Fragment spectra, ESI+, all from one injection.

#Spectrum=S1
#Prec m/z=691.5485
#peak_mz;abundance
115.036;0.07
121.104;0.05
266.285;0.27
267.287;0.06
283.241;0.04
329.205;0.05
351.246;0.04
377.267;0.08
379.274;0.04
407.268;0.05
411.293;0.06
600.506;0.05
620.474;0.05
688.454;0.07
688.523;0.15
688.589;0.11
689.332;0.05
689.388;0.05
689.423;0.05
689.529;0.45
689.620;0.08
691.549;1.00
Formula: undetermined. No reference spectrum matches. tR 9.5 min.

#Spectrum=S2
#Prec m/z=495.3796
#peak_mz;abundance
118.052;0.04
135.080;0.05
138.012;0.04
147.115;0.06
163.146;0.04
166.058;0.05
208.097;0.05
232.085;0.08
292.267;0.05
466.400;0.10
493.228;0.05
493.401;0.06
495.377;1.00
The ion is C31H52NaO3+. Another ion of the same compound would help confirm this. tR 9.6 min.

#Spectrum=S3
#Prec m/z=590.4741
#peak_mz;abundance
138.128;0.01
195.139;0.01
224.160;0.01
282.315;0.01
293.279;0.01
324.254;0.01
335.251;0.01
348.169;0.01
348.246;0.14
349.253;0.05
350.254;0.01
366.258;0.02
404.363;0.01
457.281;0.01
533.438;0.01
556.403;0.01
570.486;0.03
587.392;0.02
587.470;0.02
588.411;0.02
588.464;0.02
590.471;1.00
Ion formula probably C34H65NNaO5+. A better scan would help confirm this. tR 9.3 min.

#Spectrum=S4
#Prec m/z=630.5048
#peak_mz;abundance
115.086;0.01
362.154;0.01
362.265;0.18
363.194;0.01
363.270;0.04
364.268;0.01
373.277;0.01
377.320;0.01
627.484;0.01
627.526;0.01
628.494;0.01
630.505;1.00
Ion formula probably C37H69NNaO5+. Another ion of the same compound would help confirm this. (p = 0.64). tR 9.8 min.
Peak formulas, by exact mass: 362.265 C20H37NNaO3+; 630.505 precursor

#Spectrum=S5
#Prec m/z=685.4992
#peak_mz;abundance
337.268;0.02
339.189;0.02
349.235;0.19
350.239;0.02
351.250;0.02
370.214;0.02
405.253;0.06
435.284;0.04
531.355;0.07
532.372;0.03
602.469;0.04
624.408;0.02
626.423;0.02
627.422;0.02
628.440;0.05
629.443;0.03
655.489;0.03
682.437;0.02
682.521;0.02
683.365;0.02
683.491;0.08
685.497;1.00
Losses from the precursor: CH2O to 655.489, C3H9N to 626.423. Formula: undetermined. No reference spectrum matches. tR 9.0 min.

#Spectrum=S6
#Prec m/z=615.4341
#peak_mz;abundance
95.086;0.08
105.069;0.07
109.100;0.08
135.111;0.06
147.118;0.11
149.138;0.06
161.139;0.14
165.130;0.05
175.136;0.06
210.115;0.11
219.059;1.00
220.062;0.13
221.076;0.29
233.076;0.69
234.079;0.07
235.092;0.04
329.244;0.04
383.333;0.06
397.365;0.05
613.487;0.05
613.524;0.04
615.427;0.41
Fragments with one fitting formula: 161.139 C6H17N4O+, 149.138 C5H17N4O+, 135.111 C5H15N2O2+, 95.086 C7H11+. Formula: undetermined. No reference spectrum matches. tR 10.3 min.

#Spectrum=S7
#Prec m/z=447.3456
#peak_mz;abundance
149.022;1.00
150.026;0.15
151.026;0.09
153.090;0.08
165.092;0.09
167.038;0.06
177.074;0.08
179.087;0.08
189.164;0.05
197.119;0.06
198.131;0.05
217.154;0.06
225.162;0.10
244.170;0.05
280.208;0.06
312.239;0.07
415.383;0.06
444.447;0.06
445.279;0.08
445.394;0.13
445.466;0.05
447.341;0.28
Ion C28H47O4+, likely [M+H]+ of C28H46O4; structure open. (p = 0.80). tR 8.9 min.
Peak formulas, by exact mass: 149.022 C8H5O3+; 153.090 C9H13O2+; 189.164 C14H21+; 225.162 C17H21+; 447.341 precursor
Ranked candidates for C28H46O4 [M+H]+: Didecyl phthalate, CCCCCCCCCCOC(=O)c1ccccc1C(=O)OCCCCCCCCCC: 13%; bis(2-propylheptyl) benzene-1,2-dicarboxylate, CCCCCC(CCC)COC(=O)c1ccccc1C(=O)OCC(CCC)CCCCC: 5%; 2-O-dodecyl 1-O-octyl benzene-1,2-dicarboxylate, CCCCCCCCCCCCOC(=O)c1ccccc1C(=O)OCCCCCCCC: 4%; not listed: 78%

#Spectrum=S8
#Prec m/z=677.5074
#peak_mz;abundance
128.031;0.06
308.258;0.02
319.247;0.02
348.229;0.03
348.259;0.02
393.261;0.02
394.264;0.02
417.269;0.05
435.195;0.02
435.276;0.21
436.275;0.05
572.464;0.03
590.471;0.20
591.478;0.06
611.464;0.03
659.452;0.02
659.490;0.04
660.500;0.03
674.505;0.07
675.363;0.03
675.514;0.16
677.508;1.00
Ion formula probably C37H70N2NaO7+. (p = 0.58). tR 9.1 min.
Peak formulas, by exact mass: 128.031 C3H7NNaO3+; 308.258 C19H34NO2+; 319.247 C17H35O5+; 417.269 C22H38N2NaO4+; 590.471 C34H65NNaO5+; 659.490 C37H68N2NaO6+; 677.508 precursor
Ranked candidates for C37H70N2O7 [M+Na]+: CC(C)CCCCCCCCCCCC(=O)OC(CCCCCCCCCCCC(C)C)CC(=O)NCC(=O)NC(CO)C(=O)O: 39%; not listed: 61%

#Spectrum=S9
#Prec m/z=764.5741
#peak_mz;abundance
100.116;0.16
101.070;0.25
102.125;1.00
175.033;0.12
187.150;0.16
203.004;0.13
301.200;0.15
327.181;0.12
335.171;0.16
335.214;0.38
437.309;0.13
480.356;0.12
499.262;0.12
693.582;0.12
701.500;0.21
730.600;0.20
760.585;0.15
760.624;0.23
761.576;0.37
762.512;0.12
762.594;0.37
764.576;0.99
Fragments with one fitting formula: 101.070 C4H9N2O+. Formula: undetermined. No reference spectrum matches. tR 9.9 min.

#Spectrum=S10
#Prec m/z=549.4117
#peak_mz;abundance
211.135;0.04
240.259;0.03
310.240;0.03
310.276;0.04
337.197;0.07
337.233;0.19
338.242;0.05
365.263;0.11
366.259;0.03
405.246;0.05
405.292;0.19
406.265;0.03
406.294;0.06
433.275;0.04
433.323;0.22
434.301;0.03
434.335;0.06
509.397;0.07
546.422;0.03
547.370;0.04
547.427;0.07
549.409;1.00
Ion formula probably C31H58NaO6+. A better scan would help confirm this. tR 9.2 min.

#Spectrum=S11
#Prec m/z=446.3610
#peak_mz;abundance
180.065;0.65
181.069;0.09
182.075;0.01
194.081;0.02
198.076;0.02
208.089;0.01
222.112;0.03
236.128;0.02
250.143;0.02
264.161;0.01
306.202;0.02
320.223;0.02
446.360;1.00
Ion formula probably C28H48NO3+. A better scan would help confirm this. (p = 0.63). tR 9.8 min.
Peak formulas, by exact mass: 180.065 C9H10NO3+; 222.112 C12H16NO3+; 446.360 precursor

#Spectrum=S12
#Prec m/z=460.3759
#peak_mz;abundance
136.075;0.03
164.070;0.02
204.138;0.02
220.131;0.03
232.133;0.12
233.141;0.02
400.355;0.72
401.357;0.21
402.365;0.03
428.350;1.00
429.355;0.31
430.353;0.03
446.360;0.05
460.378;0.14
Losses from the precursor: CH4O to 428.350, C2H4O2 to 400.355. Formula: undetermined. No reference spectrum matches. tR 9.2 min.

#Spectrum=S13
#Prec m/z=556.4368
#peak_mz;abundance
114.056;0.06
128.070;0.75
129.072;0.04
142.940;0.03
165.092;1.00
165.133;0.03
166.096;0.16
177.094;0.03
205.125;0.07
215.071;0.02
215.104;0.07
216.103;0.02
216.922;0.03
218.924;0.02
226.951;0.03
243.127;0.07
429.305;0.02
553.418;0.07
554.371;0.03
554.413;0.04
Candidate ion formulas, none certain: C32H62NO4S+ (67% of fragment height). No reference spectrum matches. tR 9.8 min.

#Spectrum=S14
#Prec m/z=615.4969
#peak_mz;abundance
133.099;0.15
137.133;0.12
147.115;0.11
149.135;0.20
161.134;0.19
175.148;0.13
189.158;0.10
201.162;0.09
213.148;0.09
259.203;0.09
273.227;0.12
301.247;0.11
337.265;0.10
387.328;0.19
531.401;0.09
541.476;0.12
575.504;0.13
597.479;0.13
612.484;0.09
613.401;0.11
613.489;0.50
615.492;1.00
Ion formula probably C39H67O5+. tR 8.9 min.

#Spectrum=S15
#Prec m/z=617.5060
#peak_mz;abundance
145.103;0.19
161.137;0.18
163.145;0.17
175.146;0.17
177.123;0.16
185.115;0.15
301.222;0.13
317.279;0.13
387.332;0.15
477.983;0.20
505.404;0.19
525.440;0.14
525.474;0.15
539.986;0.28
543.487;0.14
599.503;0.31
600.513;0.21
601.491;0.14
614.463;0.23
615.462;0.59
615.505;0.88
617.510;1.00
Formula: undetermined. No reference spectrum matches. tR 9.0 min.

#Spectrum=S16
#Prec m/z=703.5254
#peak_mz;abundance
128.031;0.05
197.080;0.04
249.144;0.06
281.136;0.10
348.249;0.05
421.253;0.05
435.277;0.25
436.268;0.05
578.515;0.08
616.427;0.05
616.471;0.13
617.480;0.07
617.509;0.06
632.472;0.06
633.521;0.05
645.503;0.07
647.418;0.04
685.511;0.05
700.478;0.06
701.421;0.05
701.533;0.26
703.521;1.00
Losses from the precursor: H2O to 685.511. Formula: undetermined. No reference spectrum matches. tR 9.1 min.

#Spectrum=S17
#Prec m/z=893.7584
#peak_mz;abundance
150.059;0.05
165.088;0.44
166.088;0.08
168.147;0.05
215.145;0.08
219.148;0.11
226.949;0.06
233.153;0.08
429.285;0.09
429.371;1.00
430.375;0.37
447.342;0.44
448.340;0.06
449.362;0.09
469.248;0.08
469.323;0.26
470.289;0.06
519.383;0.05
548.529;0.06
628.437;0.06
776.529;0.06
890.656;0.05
The ion is C58H101O6+. A better scan would help confirm this. Much of the strong signal is not assigned to this ion. tR 8.9 min.

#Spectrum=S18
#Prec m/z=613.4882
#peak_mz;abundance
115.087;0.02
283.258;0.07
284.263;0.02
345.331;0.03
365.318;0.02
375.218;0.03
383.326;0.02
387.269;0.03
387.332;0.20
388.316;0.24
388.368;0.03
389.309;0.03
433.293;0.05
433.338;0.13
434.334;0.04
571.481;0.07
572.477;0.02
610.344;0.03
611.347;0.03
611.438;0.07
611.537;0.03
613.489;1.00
Losses from the precursor: C2H2O to 571.481. Fragments with one fitting formula: 115.087 C5H11N2O+. Formula: undetermined. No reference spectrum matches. tR 8.8 min.

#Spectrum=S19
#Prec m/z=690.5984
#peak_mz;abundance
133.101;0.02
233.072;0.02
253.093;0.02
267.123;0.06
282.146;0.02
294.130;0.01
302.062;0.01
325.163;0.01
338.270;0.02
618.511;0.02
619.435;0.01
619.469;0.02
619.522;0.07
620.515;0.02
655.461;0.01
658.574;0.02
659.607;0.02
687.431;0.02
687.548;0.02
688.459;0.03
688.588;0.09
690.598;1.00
Losses from the precursor: CH4O to 658.574. Fragments with one fitting formula: 133.101 C10H13+. Formula: undetermined. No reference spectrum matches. tR 10.4 min.

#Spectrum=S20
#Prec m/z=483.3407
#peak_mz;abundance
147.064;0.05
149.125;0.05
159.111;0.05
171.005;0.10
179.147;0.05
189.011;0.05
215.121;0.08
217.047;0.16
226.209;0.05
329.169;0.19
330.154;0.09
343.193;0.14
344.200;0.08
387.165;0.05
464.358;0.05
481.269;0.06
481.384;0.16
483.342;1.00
Ion formula probably C26H47N2O6+. Another ion of the same compound would help confirm this. tR 9.0 min.

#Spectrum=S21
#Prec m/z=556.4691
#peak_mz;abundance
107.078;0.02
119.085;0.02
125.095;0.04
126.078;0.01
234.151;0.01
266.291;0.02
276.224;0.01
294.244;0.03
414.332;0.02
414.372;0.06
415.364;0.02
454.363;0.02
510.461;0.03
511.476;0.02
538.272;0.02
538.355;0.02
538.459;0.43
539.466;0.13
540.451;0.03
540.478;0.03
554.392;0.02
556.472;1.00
Ion formula probably C36H62NO3+. (p = 0.76). tR 9.5 min.
Peak formulas, by exact mass: 119.085 C9H11+; 125.095 C8H13O+; 414.372 C28H48NO+; 454.363 C30H48NO2+; 538.459 C36H60NO2+; 556.472 precursor

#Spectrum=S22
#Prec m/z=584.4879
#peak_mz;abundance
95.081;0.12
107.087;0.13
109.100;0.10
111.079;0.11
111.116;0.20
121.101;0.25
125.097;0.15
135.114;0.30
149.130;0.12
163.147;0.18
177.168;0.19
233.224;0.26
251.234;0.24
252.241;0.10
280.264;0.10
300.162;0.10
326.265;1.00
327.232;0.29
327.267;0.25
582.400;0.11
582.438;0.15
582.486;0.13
Fragments with one fitting formula: 125.097 C8H13O+, 121.101 C9H13+, 111.116 C8H15+. Formula: undetermined. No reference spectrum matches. tR 8.9 min.

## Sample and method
Source given for the study: animalia
Mass spectrometer: maXis
Preparation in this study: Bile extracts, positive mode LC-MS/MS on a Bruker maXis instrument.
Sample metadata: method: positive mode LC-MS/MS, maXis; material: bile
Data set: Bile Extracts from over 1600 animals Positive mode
Tags: Bile Acids, Animals, Bile Salts
Repository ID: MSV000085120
